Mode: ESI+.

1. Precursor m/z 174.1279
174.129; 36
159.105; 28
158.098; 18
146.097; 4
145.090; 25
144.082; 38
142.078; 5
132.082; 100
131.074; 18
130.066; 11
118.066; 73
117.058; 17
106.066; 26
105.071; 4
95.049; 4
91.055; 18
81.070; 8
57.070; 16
Losses from the precursor: C3H6 to 132.082, C4H8 to 118.066, C5H8 to 106.066. Low-mass fragments fit 91.055 C7H7+, 81.070 C6H9+. It comes off at 16.2 min.

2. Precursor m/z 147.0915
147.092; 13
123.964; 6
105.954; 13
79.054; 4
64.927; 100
Tentative composition C9H11N2+. The call may need more than this one scan. Much of the strong signal is not assigned to this ion. It comes off at 16.3 min.

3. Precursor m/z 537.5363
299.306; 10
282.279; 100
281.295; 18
[M+H]+ of C34H68N2O2; probably N-[2-(hexadecanoylamino)ethyl]hexadecanamide, CCCCCCCCCCCCCCCC(=O)NCCNC(=O)CCCCCCCCCCCCCCC or a near isomer. Likely class: Fatty Acyls. It comes off at 16.3 min.
Peaks: 281.295: C18H37N2+ | 282.279: C18H36NO+ | 299.306: C18H39N2O+
Chance of each structure for C34H68N2O2 [M+H]+: N-[2-(hexadecanoylamino)ethyl]hexadecanamide, CCCCCCCCCCCCCCCC(=O)NCCNC(=O)CCCCCCCCCCCCCCC: 0.73 | 2-hexyl-N-[2-(2-hexyldecanoylamino)ethyl]decanamide, CCCCCCCCC(CCCCCC)C(=O)NCCNC(=O)C(CCCCCC)CCCCCCCC: 0.04 | not listed: 0.23

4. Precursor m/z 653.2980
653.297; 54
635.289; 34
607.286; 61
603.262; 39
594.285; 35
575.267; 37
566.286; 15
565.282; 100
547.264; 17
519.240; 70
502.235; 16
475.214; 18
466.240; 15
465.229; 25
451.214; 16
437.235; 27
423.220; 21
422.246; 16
Tentative composition C37H41N4O7+. Likely class: Tetrapyrroles and derivatives. It comes off at 16.3 min.
Peaks: 423.220: C29H29NO2+• | 466.240: C34H30N2+• | 653.297: C37H41N4O7+ (precursor)

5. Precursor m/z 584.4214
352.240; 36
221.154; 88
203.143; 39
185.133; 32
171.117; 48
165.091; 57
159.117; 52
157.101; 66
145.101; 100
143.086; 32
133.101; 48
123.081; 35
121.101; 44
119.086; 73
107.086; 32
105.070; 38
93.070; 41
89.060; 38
Low-mass fragments fit 171.117 C13H15+, 165.091 C10H13O2+, 159.117 C12H15+, 157.101 C12H13+, 145.101 C11H13+, 143.086 C11H11+, 133.101 C10H13+, 123.081 C8H11O+, 121.101 C9H13+, 119.086 C9H11+, 107.086 C8H11+, 105.070 C8H9+, 93.070 C7H9+, 89.060 C4H9O2+. It comes off at 16.3 min.

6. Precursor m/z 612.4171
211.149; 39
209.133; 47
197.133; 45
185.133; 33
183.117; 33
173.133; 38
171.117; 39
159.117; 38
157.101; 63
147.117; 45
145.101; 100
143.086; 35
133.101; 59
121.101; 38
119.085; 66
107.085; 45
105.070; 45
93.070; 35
Candidate ion formulas, none certain: C39H54N3O3+ (100% of fragment height). Low-mass fragments fit 173.133 C13H17+, 171.117 C13H15+, 159.117 C12H15+, 157.101 C12H13+, 147.117 C11H15+, 145.101 C11H13+, 143.086 C11H11+, 133.101 C10H13+, 121.101 C9H13+, 119.085 C9H11+, 107.085 C8H11+, 105.070 C8H9+, 93.070 C7H9+. It comes off at 16.3 min.

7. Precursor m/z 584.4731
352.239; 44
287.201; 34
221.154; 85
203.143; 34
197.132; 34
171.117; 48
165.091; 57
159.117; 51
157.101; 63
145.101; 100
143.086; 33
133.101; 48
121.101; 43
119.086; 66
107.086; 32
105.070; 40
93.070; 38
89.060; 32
Likely formula C30H62O9 ([M+NH4]+, ion C30H66NO9+). This scan alone may not settle the call. It comes off at 16.3 min.
Peaks: 89.060: C4H9O2+ | 93.070: C7H9+ | 105.070: C8H9+ | 107.086: C8H11+ | 119.086: C9H11+ | 121.101: C9H13+ | 133.101: C10H13+ | 143.086: C11H11+ | 145.101: C11H13+ | 157.101: C12H13+ | 159.117: C12H15+ | 165.091: C10H13O2+ | 171.117: C13H15+ | 197.132: C15H17+ | 203.143: C14H19O+ | 221.154: C14H21O2+ | 287.201: C19H27O2+
Chance of each structure for C30H62O9 [M+NH4]+: CCCCCCCCCCCCCCOCCOCCOCCOCCOCCOCCOCCOCCO: 0.46 | CCCCCCCCCCCCOCC(C)OCC(C)OCCOCCOCCOCCOCCOCCO: 0.05 | not listed: 0.49

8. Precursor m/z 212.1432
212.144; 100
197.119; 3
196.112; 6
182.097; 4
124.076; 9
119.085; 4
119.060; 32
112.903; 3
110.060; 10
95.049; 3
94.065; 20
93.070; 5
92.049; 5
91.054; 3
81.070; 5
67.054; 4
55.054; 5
Tentative composition C15H18N+. It comes off at 16.3 min.
Peaks: 55.054: C4H7+ | 67.054: C5H7+ | 81.070: C6H9+ | 91.054: C7H7+ | 92.049: C6H6N+ | 93.070: C7H9+ | 94.065: C6H8N+ | 119.085: C9H11+ loss of C6H7N | 182.097: C13H12N+ loss of C2H6 | 196.112: C14H14N+ loss of CH4 | 212.144: C15H18N+ (precursor)

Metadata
Species: Piper
Acquired on: Orbitrap ID-X
Preparation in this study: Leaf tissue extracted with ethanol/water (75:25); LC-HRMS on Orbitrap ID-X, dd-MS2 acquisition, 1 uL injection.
Material: leaf
Method: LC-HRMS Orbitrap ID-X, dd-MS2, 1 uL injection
Extract: ethanol/water 75:25
Dataset: Piper Plants LC-HRMS Screening
MassIVE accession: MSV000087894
